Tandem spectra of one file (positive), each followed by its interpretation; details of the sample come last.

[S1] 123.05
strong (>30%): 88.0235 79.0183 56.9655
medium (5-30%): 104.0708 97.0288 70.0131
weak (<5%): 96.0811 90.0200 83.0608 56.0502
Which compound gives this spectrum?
No formula scored well. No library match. Retention 10.1 min.

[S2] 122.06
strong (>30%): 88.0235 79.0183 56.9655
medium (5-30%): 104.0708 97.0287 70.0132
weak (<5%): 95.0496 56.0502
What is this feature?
By mass alone: 79.0183 C5H3O+. No formula scored well. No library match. Retention 10.1 min.

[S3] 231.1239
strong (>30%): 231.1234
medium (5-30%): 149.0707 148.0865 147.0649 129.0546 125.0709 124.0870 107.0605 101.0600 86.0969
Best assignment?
By mass alone: 129.0546 C6H9O3+, 125.0709 C6H9N2O+, 124.0870 C6H10N3+, 107.0605 C6H7N2+, 101.0600 C5H9O2+, 86.0969 C5H12N+. Possible markers: 86.0969 (leucine or isoleucine immonium). No formula scored well. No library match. Retention 10.1 min.

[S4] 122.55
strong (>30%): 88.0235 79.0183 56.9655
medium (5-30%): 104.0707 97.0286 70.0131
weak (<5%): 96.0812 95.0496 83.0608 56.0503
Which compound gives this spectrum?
No formula scored well. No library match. Retention 10.1 min.

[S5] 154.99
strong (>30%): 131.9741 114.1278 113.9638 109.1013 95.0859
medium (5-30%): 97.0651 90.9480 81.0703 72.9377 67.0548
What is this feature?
Likely iron adduct ion: FeC4H7N2O+. A better scan would help confirm this. Confidence 0.93. Retention 10.1 min.

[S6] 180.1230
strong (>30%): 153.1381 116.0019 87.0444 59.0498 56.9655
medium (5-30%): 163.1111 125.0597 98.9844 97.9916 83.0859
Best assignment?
By mass alone: 59.0498 C3H7O+. No formula scored well. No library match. Retention 10.1 min.

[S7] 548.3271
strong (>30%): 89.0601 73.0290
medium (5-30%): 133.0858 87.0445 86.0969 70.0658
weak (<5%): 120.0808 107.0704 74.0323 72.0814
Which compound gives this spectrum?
By mass alone: 133.0858 C6H13O3+, 89.0601 C4H9O2+, 87.0445 C4H7O2+, 86.0969 C5H12N+, 73.0290 C3H5O2+, 70.0658 C4H8N+. Possible markers: 133.0858 (polyethylene glycol unit), 89.0601 (polyethylene glycol unit). No formula scored well. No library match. Retention 10.2 min.

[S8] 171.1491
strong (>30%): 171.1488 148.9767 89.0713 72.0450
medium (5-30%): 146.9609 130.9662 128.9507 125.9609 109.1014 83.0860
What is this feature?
By mass alone: 109.1014 C8H13+, 89.0713 C3H9N2O+, 83.0860 C6H11+, 72.0450 C3H6NO+. No formula scored well. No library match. Retention 10.2 min.

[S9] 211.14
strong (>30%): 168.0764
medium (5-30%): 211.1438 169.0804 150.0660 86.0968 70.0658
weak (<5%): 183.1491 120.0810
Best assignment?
No formula scored well. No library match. Retention 10.2 min.

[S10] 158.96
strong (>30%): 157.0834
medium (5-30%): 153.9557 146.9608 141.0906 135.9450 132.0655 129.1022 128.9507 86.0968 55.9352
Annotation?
No formula scored well. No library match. Retention 10.2 min.

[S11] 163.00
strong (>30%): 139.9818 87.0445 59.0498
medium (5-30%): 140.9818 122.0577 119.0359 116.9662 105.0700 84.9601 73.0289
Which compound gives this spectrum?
No formula scored well. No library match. Retention 10.2 min.

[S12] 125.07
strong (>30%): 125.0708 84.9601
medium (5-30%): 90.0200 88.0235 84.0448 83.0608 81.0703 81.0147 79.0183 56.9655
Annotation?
By mass alone: 84.0448 C4H6NO+, 83.0608 C4H7N2+, 81.0703 C6H9+, 79.0183 C5H3O+. Possible markers: 84.0448 (glutamate or glutamine fragment). No formula scored well. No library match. Retention 10.2 min.

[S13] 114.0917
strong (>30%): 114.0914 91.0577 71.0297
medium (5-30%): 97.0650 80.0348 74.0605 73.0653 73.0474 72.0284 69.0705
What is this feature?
By mass alone: 97.0650 C6H9O+, 74.0605 C3H8NO+, 73.0653 C4H9O+, 69.0705 C5H9+. No formula scored well. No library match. Retention 10.3 min.

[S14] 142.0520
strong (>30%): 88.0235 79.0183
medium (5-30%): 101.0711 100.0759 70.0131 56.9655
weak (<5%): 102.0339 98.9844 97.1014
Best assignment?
By mass alone: 79.0183 C5H3O+. No formula scored well. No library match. Retention 10.3 min.

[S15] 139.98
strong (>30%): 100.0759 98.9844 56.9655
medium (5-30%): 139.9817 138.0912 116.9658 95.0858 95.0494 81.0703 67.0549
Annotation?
No formula scored well. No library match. Retention 10.3 min.

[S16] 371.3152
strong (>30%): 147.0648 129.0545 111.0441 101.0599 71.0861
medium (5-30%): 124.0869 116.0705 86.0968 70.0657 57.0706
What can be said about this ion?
By mass alone: 129.0545 C6H9O3+, 124.0869 C6H10N3+, 116.0705 C5H10NO2+, 111.0441 C6H7O2+, 101.0599 C5H9O2+, 86.0968 C5H12N+, 71.0861 C5H11+, 70.0657 C4H8N+. Possible markers: 86.0968 (leucine or isoleucine immonium). No formula scored well. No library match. Retention 10.3 min.

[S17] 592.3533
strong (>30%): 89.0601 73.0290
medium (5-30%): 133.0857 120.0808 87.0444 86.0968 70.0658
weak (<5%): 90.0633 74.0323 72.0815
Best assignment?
By mass alone: 120.0808 C8H10N+, 89.0601 C4H9O2+, 87.0444 C4H7O2+, 86.0968 C5H12N+, 73.0290 C3H5O2+, 70.0658 C4H8N+. Possible markers: 89.0601 (polyethylene glycol unit). No formula scored well. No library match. Retention 10.3 min.

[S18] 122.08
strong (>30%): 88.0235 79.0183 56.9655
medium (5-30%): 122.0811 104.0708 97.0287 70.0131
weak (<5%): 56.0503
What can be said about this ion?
By mass alone: 104.0708 C4H10NO2+. No formula scored well. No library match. Retention 10.3 min.

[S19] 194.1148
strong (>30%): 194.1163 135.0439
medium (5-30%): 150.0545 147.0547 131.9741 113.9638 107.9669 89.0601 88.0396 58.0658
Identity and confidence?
By mass alone: 89.0601 C4H9O2+, 88.0396 C3H6NO2+, 58.0658 C3H8N+. Possible markers: 89.0601 (polyethylene glycol unit). No formula scored well. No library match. Retention 10.4 min.

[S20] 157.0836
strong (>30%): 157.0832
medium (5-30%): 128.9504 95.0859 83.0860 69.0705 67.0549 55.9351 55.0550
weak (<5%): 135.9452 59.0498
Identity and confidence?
By mass alone: 59.0498 C3H7O+. No formula scored well. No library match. Retention 10.4 min.

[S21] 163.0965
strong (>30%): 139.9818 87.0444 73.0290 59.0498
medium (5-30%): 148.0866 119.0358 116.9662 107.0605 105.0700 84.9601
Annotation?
By mass alone: 119.0358 C5H3N4+, 107.0605 C6H7N2+, 87.0444 C4H7O2+, 73.0290 C3H5O2+, 59.0498 C3H7O+. No formula scored well. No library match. Retention 10.4 min.

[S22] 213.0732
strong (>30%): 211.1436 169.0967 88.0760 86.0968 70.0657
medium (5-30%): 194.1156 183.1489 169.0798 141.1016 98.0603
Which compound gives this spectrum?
No formula scored well. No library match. Retention 10.4 min.

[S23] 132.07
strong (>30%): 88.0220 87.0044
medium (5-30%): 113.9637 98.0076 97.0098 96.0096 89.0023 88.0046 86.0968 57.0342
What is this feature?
By mass alone: 86.0968 C5H12N+. No formula scored well. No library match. Retention 10.4 min.

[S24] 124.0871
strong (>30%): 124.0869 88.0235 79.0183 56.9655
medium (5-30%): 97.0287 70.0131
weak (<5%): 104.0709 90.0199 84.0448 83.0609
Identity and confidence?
By mass alone: 83.0609 C4H7N2+. No formula scored well. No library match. Retention 10.4 min.

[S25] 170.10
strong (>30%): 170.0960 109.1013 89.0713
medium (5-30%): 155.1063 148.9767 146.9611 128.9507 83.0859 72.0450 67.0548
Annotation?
By mass alone: 109.1013 C8H13+, 89.0713 C3H9N2O+, 83.0859 C6H11+, 67.0548 C5H7+. No formula scored well. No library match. Retention 10.4 min.

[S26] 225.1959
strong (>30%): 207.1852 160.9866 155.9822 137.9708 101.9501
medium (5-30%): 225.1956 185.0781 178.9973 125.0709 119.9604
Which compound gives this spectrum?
By mass alone: 125.0709 C6H9N2O+. No formula scored well. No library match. Retention 10.5 min.

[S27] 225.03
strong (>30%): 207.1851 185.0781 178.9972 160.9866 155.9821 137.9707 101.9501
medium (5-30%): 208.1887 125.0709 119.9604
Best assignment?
No formula scored well. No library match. Retention 10.5 min.

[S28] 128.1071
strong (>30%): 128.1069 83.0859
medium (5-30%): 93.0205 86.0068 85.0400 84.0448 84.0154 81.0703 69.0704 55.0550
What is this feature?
By mass alone: 84.0448 C4H6NO+, 83.0859 C6H11+, 81.0703 C6H9+, 69.0704 C5H9+. Possible markers: 84.0448 (glutamate or glutamine fragment). No formula scored well. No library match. Retention 10.5 min.

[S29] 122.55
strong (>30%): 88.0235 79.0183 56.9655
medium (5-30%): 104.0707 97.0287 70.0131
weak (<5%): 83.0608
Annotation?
No formula scored well. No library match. Retention 10.5 min.

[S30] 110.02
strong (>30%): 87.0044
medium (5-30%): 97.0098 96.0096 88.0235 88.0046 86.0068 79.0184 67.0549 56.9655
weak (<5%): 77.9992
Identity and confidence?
No formula scored well. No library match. Retention 10.5 min.

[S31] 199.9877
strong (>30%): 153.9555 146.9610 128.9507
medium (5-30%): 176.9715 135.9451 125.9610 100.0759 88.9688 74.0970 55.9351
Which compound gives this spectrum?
Reads as inorganic or metal-containing ion. Confidence 0.80. Retention 10.5 min.

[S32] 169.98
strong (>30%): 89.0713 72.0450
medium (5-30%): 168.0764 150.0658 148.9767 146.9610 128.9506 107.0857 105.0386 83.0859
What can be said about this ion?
No formula scored well. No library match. Retention 10.6 min.

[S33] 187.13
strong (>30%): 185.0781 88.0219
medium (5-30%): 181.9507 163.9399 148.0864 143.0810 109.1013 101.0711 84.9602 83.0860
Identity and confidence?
No formula scored well. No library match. Retention 10.6 min.

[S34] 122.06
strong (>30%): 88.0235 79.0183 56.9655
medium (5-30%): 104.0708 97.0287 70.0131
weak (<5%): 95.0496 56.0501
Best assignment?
By mass alone: 79.0183 C5H3O+. No formula scored well. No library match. Retention 10.6 min.

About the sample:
Organism: Nostoc punctiforme
MS platform: Q Exactive
Preparation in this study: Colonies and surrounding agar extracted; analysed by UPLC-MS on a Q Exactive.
Medium: BG11 agar (with nitrogen)
Genotype: pks2 knockout
Extract: colony and surrounding agar
Strain: ATCC 29133 (PCC 73102)
Title: Nostoc punctiforme ATCC 29133
